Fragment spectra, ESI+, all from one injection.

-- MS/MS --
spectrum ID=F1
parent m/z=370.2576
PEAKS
(97.064,14) = C6H9O+
(121.104,7)
(126.089,21)
(131.913,8)
(140.922,7)
(141.115,9)
(142.125,15)
(144.096,7)
(154.090,7)
(156.098,13)
(163.150,14)
(172.097,100) = C8H14NO3+ loss of C12H22O2
(173.101,13)
(174.124,8)
(181.161,31)
(182.172,18)
(186.918,8)
(187.059,7) = C8H11O5+ loss of C12H25N
(190.107,38) = C8H16NO4+ loss of C12H20O
(197.985,9)
(212.199,41) = C13H26NO+ loss of C7H10O4
(240.200,7)
(264.895,7)
(266.111,8)
(336.245,7)
(354.263,20)
(355.272,8)
(370.259,30) = C20H36NO5+ precursor
Interpretation: Tentative composition C20H36NO5+. RT = 275 s

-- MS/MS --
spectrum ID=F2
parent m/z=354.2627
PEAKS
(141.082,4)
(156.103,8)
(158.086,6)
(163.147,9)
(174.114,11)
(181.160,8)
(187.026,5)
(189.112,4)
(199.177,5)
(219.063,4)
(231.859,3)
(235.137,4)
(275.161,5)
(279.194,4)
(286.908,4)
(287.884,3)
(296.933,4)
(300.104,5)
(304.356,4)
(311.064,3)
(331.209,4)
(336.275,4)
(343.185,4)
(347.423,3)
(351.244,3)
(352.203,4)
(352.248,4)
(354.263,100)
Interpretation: Tentative composition C20H36NO4+. RT = 316 s

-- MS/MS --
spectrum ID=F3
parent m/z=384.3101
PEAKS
(107.086,5) = C8H11+
(112.115,12)
(113.115,6)
(127.118,6)
(136.117,6)
(138.087,5)
(140.107,14) = C8H14NO+
(168.134,5)
(182.065,6)
(185.779,7)
(186.149,100) = C10H20NO2+ loss of C12H22O2
(187.152,15)
(188.164,6) = C10H22NO2+ loss of C12H20O2
(197.012,6)
(201.129,5) = C14H17O+ loss of C8H25NO3
(251.127,6)
(295.163,7)
(328.195,6)
(334.277,6) = C21H36NO2+ loss of CH6O2
(337.172,6)
(344.122,5)
(347.234,8)
(366.300,28) = C22H40NO3+ loss of H2O
(367.303,9)
(368.304,7)
(382.234,6)
(382.269,8)
(384.310,10) = C22H42NO4+ precursor
Interpretation: Tentative composition C22H42NO4+. RT = 355 s

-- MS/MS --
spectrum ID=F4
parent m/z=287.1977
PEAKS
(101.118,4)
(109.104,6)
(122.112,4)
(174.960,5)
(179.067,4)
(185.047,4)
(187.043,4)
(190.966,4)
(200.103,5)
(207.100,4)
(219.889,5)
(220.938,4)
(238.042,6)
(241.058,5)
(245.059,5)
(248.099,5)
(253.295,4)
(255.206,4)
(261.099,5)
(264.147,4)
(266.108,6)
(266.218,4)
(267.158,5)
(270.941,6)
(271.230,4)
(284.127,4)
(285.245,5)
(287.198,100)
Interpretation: Tentative composition C17H28NaO2+. Another ion of the same compound would help confirm this. RT = 450 s

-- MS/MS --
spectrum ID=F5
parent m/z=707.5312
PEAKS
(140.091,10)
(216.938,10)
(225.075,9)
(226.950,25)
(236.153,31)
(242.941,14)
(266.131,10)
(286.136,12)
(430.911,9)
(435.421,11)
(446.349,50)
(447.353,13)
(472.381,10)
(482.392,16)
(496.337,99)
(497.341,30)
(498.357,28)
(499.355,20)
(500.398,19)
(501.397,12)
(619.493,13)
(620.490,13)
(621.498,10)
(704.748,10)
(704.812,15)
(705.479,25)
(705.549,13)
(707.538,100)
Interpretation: Tentative composition C38H75O11+. Another ion of the same compound would help confirm this. Much of the strong signal is not assigned to this ion. RT = 627 s

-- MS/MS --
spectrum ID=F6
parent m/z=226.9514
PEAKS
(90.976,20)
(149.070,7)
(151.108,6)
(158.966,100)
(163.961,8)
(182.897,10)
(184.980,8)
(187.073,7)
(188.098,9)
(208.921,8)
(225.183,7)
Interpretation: Likely inorganic or metal-containing ion. RT = 711 s

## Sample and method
Organism: Cyanobacteria
Acquired on: maXis
Study design: A library of chromatographic fractions from cyanobacteria collections was profiled by LC-MS/MS for molecular networking and natural product discovery. Runs are plate-well fractions plus DMSO and solvent blanks; no treatment comparison is designed.
Preparation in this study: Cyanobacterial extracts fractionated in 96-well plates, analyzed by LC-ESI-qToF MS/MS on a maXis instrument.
Run details: method: LC-ESI-qToF MS/MS, maXis
Project: Cyanobacteria
Accession: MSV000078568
